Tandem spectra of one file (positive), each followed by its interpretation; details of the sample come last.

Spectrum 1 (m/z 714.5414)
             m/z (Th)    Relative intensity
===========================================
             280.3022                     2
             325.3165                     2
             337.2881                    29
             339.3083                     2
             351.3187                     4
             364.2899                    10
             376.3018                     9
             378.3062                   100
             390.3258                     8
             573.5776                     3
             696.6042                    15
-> Ion formula C40H77NO7P+; adduct and structure open. Class: Glycerophospholipids. This scan alone may not settle the call. Estimated probability 0.97. Eluted at 3430 s.
Annotated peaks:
- 376.3018 C27H38N+

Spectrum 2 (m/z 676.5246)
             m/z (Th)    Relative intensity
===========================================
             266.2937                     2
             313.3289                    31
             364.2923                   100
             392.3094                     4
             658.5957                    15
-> Ion formula C37H75NO7P+; adduct and structure open. This scan alone may not settle the call. Eluted at 3435 s.

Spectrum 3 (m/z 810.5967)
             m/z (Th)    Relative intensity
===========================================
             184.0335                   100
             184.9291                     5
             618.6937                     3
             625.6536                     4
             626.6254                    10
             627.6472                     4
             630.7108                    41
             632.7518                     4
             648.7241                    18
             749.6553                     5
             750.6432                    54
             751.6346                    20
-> Tentative composition C46H85NO8P+. Eluted at 3414 s.

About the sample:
Source: Homo sapiens
MS platform: LTQ Orbitrap Velos
Run details: material: Calu-3 2B4 cells; time: 0 hours; method: lipidomics, positive mode; treatment: MERS-CoV delta16 mutant infection
Dataset: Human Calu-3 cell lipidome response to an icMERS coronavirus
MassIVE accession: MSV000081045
